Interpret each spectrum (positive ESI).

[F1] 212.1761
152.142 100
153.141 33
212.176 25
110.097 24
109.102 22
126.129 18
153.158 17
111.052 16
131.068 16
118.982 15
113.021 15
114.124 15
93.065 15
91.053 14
Tentative composition C11H22N3O+. A better scan would help confirm this. Some main peaks are unassigned, so the spectrum may be mixed. Retention 3.7 min.

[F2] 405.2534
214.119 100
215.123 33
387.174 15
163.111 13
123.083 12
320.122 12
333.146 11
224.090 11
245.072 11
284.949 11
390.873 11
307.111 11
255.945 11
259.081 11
Tentative composition C24H34N2NaO2+. Another ion of the same compound would help confirm this. Some main peaks are unassigned, so the spectrum may be mixed. Retention 4.6 min.

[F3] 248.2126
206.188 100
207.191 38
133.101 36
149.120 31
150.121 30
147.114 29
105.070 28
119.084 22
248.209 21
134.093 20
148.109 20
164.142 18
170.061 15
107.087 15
Tentative composition C15H26N3+. Retention 4.9 min.
Assigned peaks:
  105.070 = C8H9+
  107.087 = C8H11+
  119.084 = C9H11+
  133.101 = C10H13+
  164.142 = C11H18N+ (loss of C4H8N2)
  206.188 = C14H24N+ (loss of CH2N2)
  248.209 = C15H26N3+ (precursor)
Structure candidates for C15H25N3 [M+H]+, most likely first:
  Ptilocaulin, CCCCC1=C2NC(=N)NC3CCC(CC1C)C23: 0.37
  Isoptilocaulin, CCCCC1=C(C)CC2CCC3NC(=N)NC1C23: 0.07
  something else: 0.56

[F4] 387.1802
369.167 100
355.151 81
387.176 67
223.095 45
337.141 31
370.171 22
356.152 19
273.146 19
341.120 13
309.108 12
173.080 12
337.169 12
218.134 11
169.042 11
Tentative composition C22H27O6+. Retention 5.3 min.
Assigned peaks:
  173.080 = C8H13O4+
  223.095 = C12H15O4+
  273.146 = C17H21O3+
  309.108 = C19H17O4+ (loss of C3H10O2)
  337.141 = C21H21O4+ (loss of CH6O2)
  355.151 = C21H23O5+ (loss of CH4O)
  369.167 = C22H25O5+ (loss of H2O)
  387.176 = C22H27O6+ (precursor)

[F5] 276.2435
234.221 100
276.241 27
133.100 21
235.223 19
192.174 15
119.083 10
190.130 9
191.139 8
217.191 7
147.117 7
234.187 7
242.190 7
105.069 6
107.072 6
Tentative composition C17H30N3+. Retention 5.5 min.
Assigned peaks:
  105.069 = C8H9+
  119.083 = C9H11+
  133.100 = C10H13+
  147.117 = C11H15+
  192.174 = C13H22N+ (loss of C4H8N2)
  234.221 = C16H28N+ (loss of CH2N2)
  276.241 = C17H30N3+ (precursor)

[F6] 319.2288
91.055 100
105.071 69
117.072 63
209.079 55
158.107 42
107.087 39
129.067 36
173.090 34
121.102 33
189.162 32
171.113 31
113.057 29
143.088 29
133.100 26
Ion C20H31O3+, likely [M+H]+ of C20H30O3; structure open. Some main peaks are unassigned, so the spectrum may be mixed. Retention 5.9 min.

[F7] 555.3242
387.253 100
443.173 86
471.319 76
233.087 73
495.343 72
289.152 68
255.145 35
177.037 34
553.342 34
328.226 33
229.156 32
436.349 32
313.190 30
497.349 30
Tentative composition C24H54NaO8P2+. A better scan would help confirm this. Retention 6.2 min.
Structure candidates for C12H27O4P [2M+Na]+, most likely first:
  Tributyl phosphate, CCCCOP(=O)(OCCCC)OCCCC: 0.30
  Triisobutyl phosphate, CC(C)COP(=O)(OCC(C)C)OCC(C)C: 0.04
  something else: 0.66

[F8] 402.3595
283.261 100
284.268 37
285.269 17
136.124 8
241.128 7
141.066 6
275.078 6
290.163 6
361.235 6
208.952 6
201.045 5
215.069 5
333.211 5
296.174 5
Tentative composition C23H48NO4+. Retention 6.4 min.
Assigned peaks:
  283.261 = C18H35O2+
Structure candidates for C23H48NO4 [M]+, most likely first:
  2-hexadecanoyloxyethyl-bis(2-hydroxyethyl)-methylazanium, CCCCCCCCCCCCCCCC(=O)OCC[N+](C)(CCO)CCO: 0.47
  something else: 0.53

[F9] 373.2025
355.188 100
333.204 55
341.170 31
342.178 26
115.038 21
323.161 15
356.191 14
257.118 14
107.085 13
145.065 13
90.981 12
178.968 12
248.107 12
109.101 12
Tentative composition C20H30NaO5+. A better scan would help confirm this. Retention 6.6 min.
Assigned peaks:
  109.101 = C8H13+
  145.065 = C10H9O+
  341.170 = C19H26NaO4+ (loss of CH4O)
  355.188 = C20H28NaO4+ (loss of H2O)

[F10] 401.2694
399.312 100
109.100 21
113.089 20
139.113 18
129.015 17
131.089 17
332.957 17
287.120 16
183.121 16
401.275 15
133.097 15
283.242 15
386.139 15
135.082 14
Tentative composition C23H38NaO4+. Another ion of the same compound would help confirm this. Some main peaks are unassigned, so the spectrum may be mixed. Retention 7.4 min.

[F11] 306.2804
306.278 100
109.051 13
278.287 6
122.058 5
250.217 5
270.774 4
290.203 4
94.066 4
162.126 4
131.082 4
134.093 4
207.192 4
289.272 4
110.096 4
Tentative composition C20H36NO+. Retention 9.1 min.

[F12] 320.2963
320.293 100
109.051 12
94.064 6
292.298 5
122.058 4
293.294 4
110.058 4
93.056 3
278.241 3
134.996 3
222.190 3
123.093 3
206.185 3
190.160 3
Tentative composition C21H38NO+. Retention 9.4 min.

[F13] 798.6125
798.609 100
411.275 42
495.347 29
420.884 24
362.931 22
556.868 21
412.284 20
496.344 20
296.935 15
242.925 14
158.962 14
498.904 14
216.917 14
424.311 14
Tentative composition C43H85NNaO10+. Another ion of the same compound would help confirm this. Some main peaks are unassigned, so the spectrum may be mixed. Retention 10.3 min.

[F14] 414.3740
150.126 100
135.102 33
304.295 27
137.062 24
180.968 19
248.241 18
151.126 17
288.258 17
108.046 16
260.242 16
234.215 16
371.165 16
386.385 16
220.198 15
Tentative composition C28H48NO+. Some main peaks are unassigned, so the spectrum may be mixed. Retention 10.6 min.

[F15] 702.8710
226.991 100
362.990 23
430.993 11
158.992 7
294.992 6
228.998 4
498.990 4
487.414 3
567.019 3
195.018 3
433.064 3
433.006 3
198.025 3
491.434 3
Likely salt cluster ion: C10H6O16F6Na9+. A better scan would help confirm this. Retention 10.7 min.

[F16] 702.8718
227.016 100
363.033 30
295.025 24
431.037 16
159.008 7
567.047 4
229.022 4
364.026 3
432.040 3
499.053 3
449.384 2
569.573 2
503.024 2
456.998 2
Likely salt cluster ion: C10H6O16F6Na9+. A better scan would help confirm this. Retention 12.4 min.

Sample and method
Source given for the study: Scleractinia
Instrument: maXis
Preparation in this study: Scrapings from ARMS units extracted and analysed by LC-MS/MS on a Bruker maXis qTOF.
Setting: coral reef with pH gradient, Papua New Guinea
Material: ARMS unit scrapings
Method: maXis qTOF LC-MS
Project: Papua New Guinea pH gradient ARMS
Keywords: marine, coral, ARMS
